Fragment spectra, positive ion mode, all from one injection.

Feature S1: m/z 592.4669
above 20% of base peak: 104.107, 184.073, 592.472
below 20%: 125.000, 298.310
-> Ion C32H67NO6P+, likely [M+H]+ of C32H66NO6P; structure open. Eluted at 30.4 min.

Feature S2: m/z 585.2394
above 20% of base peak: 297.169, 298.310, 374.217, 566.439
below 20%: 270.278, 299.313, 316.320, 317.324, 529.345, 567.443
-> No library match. No confident formula. Eluted at 30.5 min.

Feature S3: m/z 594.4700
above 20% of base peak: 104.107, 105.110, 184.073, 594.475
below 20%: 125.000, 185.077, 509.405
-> Tentative composition C35H64NO6+. This scan alone may not settle the call. Eluted at 30.8 min.

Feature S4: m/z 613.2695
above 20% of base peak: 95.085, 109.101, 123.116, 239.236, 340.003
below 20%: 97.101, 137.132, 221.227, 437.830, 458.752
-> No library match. No confident formula. Fragments with one fitting formula: 137.132 C10H17+, 123.116 C9H15+, 109.101 C8H13+, 97.101 C7H13+, 95.085 C7H11+. Eluted at 32.5 min.

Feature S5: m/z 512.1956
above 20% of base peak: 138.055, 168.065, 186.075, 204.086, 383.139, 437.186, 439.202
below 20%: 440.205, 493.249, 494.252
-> [M+H-H2O]+ of C20H35NO15; a weak lead is globo-H, CC(=O)NC1C(O)OC(CO)C(O)C1OC1OC(CO)C(O)C(O)C1OC1OC(C)C(O)C(O)C1O or something close to it. Eluted at 32.5 min.
Structure candidates for C20H35NO15 [M+H-H2O]+, most likely first: globo-H, CC(=O)NC1C(O)OC(CO)C(O)C1OC1OC(CO)C(O)C(O)C1OC1OC(C)C(O)C(O)C1O, p=0.15; Glycan Le-X Trisaccharide, CC(=O)NC1C(O)OC(CO)C(OC2OC(CO)C(O)C(O)C2O)C1OC1OC(C)C(O)C(O)C1O, p=0.08; Glycan Le-A Trisaccharide, CC(=O)NC1C(O)OC(CO)C(OC2OC(C)C(O)C(O)C2O)C1OC1OC(CO)C(O)C(O)C1O, p=0.06; not listed, p=0.71

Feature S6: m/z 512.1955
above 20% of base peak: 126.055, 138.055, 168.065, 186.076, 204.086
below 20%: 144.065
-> [M+H-H2O]+ of C20H35NO15; a weak lead is globo-H, CC(=O)NC1C(O)OC(CO)C(O)C1OC1OC(CO)C(O)C(O)C1OC1OC(C)C(O)C(O)C1O or something close to it. Eluted at 33.5 min.
Structure candidates for C20H35NO15 [M+H-H2O]+, most likely first: globo-H, CC(=O)NC1C(O)OC(CO)C(O)C1OC1OC(CO)C(O)C(O)C1OC1OC(C)C(O)C(O)C1O, p=0.27; Glycan Le-X Trisaccharide, CC(=O)NC1C(O)OC(CO)C(OC2OC(CO)C(O)C(O)C2O)C1OC1OC(C)C(O)C(O)C1O, p=0.08; Glycan Le-A Trisaccharide, CC(=O)NC1C(O)OC(CO)C(OC2OC(C)C(O)C(O)C2O)C1OC1OC(CO)C(O)C(O)C1O, p=0.06; not listed, p=0.59

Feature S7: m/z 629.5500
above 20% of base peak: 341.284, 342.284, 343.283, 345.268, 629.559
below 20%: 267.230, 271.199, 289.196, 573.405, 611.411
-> Tentative composition C41H73O4+. Eluted at 33.7 min.

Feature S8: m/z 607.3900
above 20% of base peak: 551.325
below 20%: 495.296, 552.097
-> Ion C38H56O4P+, likely [M+H]+ of C38H55O4P; structure open. This scan alone may not settle the call. Eluted at 35.0 min.
Structure candidates for C38H55O4P [M+H]+, most likely first: CC(C)(C)c1ccc(OP(=O)(Oc2ccc(C(C)(C)C)cc2C(C)(C)C)Oc2ccc(C(C)(C)C)cc2C(C)(C)C)cc1 (in silico), p=0.11; (2-tert-butylphenyl) bis(2,4-ditert-butylphenyl) phosphate, CC(C)(C)c1ccc(OP(=O)(Oc2ccccc2C(C)(C)C)Oc2ccc(C(C)(C)C)cc2C(C)(C)C)c(C(C)(C)C)c1, p=0.05; not listed, p=0.84

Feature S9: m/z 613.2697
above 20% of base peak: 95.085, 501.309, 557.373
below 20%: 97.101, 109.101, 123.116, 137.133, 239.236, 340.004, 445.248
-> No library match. No confident formula. Fragments with one fitting formula: 137.133 C10H17+, 123.116 C9H15+, 109.101 C8H13+, 97.101 C7H13+, 95.085 C7H11+. Eluted at 35.7 min.

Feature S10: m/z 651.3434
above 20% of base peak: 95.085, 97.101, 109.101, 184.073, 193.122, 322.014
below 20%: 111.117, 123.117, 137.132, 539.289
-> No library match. No confident formula. Fragments with one fitting formula: 137.132 C10H17+, 123.117 C9H15+, 111.117 C8H15+, 109.101 C8H13+, 97.101 C7H13+, 95.085 C7H11+. Eluted at 36.0 min.

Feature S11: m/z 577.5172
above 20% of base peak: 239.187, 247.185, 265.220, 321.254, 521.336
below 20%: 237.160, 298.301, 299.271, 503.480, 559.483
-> Ion formula C37H69O4+; adduct and structure open. This scan alone may not settle the call. Some main peaks are unassigned, so the spectrum may be mixed. Eluted at 36.4 min.

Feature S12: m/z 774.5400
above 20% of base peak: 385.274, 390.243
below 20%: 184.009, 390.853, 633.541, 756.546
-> Tentative composition C45H77NO7P+. Eluted at 41.4 min.

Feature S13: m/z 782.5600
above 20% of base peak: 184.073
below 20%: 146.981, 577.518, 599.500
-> Tentative composition C42H82NNaO8P+. Eluted at 42.4 min.

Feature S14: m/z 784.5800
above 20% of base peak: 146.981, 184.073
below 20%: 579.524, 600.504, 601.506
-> A weak lead: PC 36:3, C44H82NO8P, [M+H]+. This scan alone may not settle the call. Eluted at 43.0 min.

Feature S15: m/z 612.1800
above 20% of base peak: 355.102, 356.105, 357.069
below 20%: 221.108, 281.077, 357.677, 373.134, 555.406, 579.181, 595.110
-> Reads as siloxane background ion. This scan alone may not settle the call. Eluted at 47.4 min.

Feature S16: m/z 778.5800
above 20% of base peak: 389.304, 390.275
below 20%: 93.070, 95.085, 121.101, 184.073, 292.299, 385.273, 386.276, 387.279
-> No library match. No confident formula. Fragments with one fitting formula: 121.101 C9H13+, 95.085 C7H11+, 93.070 C7H9+. Eluted at 47.4 min.

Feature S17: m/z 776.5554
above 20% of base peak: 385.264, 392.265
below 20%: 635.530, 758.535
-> Ion formula C45H79NO7P+; adduct and structure open. This scan alone may not settle the call. Eluted at 47.6 min.

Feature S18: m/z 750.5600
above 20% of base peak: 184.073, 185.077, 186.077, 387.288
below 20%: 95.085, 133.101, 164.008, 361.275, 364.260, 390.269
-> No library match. No confident formula. Fragments with one fitting formula: 133.101 C10H13+, 95.085 C7H11+. Eluted at 48.4 min.

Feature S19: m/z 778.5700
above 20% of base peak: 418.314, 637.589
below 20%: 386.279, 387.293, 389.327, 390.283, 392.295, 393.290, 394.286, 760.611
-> Tentative composition C45H81NO7P+. This scan alone may not settle the call. Eluted at 48.5 min.

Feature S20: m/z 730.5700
above 20% of base peak: 390.275, 391.268, 392.271, 589.542, 712.569
below 20%: 184.025, 339.260, 340.284, 341.269
-> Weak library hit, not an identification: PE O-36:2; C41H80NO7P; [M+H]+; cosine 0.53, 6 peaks. No confident formula. Eluted at 48.7 min.

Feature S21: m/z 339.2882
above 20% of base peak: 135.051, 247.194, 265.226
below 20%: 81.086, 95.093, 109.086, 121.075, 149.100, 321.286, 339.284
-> Ion formula C21H39O3+; adduct and structure open. This scan alone may not settle the call. Some main peaks are unassigned, so the spectrum may be mixed. Eluted at 48.7 min.

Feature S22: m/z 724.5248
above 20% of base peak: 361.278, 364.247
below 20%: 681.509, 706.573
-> Ion formula C41H75NO7P+; adduct and structure open. Likely class: Glycerophospholipids. This scan alone may not settle the call. Eluted at 49.7 min.

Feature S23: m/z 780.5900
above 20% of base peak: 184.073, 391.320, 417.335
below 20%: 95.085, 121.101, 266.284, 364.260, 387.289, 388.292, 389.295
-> Tentative composition C45H83NO7P+. This scan alone may not settle the call. Eluted at 51.2 min.

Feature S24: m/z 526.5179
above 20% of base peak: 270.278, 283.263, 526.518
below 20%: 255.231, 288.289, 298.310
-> Ion formula C33H68NO3+; adduct and structure open. This scan alone may not settle the call. Eluted at 53.7 min.

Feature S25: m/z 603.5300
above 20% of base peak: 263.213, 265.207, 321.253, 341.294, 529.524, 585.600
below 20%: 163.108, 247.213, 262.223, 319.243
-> Ion formula C39H71O4+; adduct and structure open. This scan alone may not settle the call. Some main peaks are unassigned, so the spectrum may be mixed. Eluted at 55.9 min.

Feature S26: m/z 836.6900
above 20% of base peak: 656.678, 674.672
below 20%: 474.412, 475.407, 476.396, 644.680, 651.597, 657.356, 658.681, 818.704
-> Ion formula C50H94NO8+; adduct and structure open. This scan alone may not settle the call. Eluted at 56.5 min.

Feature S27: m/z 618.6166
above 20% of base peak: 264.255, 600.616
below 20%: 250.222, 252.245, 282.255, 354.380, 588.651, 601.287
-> Ion formula C41H80NO2+; adduct and structure open. This scan alone may not settle the call. Some main peaks are unassigned, so the spectrum may be mixed. Eluted at 59.4 min.

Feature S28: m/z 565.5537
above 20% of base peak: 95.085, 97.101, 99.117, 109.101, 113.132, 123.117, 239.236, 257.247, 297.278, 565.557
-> Tentative composition C37H73O3+. Another ion of the same compound would help confirm this. Eluted at 59.9 min.

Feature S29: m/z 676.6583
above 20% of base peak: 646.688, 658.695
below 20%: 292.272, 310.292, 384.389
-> Ion formula C44H86NO3+; adduct and structure open. This scan alone may not settle the call. Some main peaks are unassigned, so the spectrum may be mixed. Eluted at 60.0 min.

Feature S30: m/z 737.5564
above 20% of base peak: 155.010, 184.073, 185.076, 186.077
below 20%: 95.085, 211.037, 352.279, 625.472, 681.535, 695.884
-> Likely the lipid SM 37:5;O2 (C42H77N2O6P, [M+H]+). Eluted at 60.4 min.

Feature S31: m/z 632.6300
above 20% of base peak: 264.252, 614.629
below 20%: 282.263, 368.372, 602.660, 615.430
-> Tentative composition C42H82NO2+. This scan alone may not settle the call. Some main peaks are unassigned, so the spectrum may be mixed. Eluted at 60.5 min.

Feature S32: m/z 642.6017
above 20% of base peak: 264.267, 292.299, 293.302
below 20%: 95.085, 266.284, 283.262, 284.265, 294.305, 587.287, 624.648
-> Tentative composition C39H80NO5+. Eluted at 60.5 min.

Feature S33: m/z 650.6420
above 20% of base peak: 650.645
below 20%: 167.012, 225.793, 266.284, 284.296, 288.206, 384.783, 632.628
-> Ion formula C42H84NO3+; adduct and structure open. Eluted at 60.5 min.

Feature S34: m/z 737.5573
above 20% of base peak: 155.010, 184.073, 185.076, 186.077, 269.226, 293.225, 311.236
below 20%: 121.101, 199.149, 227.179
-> A weak lead: SM 37:5;O2, C42H77N2O6P, [M+H]+. This scan alone may not settle the call. Eluted at 61.4 min.

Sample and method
Organism: Homo sapiens
Instrument: LTQ Orbitrap Velos
Preparation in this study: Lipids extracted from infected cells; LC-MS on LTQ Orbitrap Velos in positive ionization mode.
Treatment: icSARS-CoV infection
Dose: MOI 5
Strain: 2B4
Time: 72 h post-infection
Material: cells
Method: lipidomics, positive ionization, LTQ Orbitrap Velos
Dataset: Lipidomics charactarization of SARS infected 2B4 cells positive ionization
